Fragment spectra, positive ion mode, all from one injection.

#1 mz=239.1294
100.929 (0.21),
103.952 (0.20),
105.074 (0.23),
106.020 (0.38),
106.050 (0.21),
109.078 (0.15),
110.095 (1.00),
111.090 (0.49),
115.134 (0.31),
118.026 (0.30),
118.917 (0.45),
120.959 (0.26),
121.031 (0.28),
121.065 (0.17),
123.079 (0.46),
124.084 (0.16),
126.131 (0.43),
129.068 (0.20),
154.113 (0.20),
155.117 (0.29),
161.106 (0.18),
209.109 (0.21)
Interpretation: Fragments with one fitting formula: 121.065 C8H9O+. No confident formula. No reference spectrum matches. RT = 10.4 min

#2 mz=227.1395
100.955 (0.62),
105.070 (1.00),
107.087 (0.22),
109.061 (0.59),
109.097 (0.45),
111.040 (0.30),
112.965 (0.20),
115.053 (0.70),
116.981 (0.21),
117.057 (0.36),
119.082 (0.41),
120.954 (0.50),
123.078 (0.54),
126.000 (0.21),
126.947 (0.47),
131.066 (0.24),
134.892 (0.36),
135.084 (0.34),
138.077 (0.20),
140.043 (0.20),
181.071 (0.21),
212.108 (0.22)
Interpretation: Fragments with one fitting formula: 119.082 C4H11N2O2+, 105.070 C8H9+. No confident formula. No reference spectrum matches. RT = 10.5 min

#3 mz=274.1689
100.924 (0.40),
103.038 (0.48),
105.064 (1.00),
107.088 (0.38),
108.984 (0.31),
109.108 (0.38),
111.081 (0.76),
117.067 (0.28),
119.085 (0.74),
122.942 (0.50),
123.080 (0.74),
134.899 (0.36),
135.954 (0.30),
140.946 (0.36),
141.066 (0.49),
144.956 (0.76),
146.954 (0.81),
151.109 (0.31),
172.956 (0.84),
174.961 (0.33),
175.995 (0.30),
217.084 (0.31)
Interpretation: No confident formula. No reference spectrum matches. RT = 10.5 min

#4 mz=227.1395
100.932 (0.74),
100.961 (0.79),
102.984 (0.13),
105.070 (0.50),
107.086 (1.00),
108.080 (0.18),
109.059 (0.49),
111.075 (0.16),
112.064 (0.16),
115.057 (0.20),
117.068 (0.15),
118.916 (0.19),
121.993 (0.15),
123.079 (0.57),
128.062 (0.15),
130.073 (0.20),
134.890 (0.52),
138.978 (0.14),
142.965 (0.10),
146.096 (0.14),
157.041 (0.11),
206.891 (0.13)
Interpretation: Fragments with one fitting formula: 107.086 C8H11+, 105.070 C8H9+. No confident formula. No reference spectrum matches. RT = 10.6 min

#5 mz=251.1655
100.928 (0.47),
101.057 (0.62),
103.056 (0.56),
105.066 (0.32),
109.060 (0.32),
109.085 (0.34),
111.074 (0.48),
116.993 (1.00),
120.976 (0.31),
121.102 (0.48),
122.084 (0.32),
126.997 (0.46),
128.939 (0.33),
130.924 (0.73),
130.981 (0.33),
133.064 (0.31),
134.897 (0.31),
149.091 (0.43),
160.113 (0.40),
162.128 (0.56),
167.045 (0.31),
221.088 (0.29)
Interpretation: No confident formula. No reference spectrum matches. RT = 10.7 min

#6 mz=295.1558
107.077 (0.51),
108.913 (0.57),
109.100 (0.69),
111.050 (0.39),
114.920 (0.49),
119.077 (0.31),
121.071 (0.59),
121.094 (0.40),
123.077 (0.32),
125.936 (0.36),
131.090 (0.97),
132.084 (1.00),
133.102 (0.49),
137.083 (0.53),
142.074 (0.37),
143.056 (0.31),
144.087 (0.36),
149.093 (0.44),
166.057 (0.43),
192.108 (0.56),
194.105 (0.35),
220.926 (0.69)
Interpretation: Fragments with one fitting formula: 133.102 C10H13+. No confident formula. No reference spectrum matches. RT = 10.7 min

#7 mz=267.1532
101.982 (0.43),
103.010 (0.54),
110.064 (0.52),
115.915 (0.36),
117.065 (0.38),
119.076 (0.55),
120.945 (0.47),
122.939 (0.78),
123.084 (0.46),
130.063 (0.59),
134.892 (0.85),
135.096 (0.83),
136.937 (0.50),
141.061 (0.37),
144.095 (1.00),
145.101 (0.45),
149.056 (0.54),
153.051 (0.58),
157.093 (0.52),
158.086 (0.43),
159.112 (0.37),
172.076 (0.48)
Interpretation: Fragments with one fitting formula: 159.112 C7H15N2O2+, 145.101 C11H13+. No confident formula. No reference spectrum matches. RT = 10.9 min

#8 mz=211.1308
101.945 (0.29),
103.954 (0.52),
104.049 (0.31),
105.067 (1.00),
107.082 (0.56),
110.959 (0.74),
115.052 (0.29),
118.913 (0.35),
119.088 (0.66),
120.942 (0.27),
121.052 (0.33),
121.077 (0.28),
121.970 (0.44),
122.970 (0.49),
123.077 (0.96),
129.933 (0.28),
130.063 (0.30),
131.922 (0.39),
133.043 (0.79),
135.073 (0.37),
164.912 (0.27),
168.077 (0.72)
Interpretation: Fragments with one fitting formula: 168.077 C7H10N3O2+, 107.082 C3H11N2O2+. No confident formula. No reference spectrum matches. RT = 10.9 min

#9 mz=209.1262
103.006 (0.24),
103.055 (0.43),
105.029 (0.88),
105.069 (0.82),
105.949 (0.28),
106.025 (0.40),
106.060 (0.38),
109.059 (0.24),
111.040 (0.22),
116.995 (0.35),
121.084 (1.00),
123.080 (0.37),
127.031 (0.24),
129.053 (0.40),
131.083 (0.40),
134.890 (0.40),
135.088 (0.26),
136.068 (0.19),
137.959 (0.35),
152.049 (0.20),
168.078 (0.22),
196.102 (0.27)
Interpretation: The ion at 105.069 would be the monomer if this is a proton-bound dimer. Fragments with one fitting formula: 105.069 C8H9+. No confident formula. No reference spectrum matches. RT = 11.0 min

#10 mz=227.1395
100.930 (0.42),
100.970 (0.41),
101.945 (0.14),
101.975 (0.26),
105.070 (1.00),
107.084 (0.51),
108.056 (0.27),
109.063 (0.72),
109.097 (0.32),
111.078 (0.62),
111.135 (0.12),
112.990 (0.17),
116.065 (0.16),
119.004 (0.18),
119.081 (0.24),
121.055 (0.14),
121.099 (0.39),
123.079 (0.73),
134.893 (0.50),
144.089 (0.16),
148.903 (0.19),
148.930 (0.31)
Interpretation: Fragments with one fitting formula: 119.081 C4H11N2O2+, 105.070 C8H9+. No confident formula. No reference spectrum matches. RT = 11.2 min

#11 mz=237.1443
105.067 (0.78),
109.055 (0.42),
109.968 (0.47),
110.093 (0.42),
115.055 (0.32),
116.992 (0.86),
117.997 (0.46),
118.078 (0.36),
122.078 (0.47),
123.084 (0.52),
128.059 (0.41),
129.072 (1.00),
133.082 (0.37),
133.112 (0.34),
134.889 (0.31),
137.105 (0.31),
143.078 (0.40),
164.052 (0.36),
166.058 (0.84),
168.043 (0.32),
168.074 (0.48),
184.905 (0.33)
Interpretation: No confident formula. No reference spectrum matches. RT = 11.2 min

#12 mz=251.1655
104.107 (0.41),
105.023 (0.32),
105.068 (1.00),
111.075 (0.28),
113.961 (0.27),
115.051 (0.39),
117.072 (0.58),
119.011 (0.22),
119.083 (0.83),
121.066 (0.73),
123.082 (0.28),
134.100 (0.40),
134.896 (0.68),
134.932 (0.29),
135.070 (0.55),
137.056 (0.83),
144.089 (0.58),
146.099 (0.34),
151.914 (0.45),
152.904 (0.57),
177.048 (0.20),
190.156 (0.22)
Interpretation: No confident formula. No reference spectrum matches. RT = 11.3 min

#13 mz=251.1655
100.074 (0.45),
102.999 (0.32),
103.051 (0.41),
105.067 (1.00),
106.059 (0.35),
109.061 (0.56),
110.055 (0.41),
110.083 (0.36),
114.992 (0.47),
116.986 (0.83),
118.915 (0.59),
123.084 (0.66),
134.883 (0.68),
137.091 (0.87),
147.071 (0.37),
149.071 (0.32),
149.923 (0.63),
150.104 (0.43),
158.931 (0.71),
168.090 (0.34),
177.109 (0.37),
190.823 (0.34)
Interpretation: No confident formula. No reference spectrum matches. RT = 11.3 min

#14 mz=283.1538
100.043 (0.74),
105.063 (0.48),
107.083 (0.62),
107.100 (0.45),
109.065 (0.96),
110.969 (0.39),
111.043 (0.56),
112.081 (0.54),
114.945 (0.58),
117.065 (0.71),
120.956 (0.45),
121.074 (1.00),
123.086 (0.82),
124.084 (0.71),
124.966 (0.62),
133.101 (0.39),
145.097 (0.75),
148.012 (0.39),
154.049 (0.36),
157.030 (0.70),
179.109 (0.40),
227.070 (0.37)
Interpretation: Fragments: 133.101 C10H13+, 109.065 C7H9O+. Tentative composition C15H23O5+. Some main peaks are unassigned, so the spectrum may be mixed. RT = 11.5 min

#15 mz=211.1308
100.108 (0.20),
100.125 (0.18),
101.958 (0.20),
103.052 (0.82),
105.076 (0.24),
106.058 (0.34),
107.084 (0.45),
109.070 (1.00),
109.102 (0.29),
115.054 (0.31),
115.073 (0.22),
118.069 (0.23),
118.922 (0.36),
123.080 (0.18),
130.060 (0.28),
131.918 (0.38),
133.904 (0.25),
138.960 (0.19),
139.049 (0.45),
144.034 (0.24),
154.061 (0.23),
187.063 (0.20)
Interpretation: Fragments with one fitting formula: 154.061 C6H8N3O2+. No confident formula. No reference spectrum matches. RT = 11.6 min

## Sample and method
Instrument: 6530 QTOF/MS
Run type: blank
Study: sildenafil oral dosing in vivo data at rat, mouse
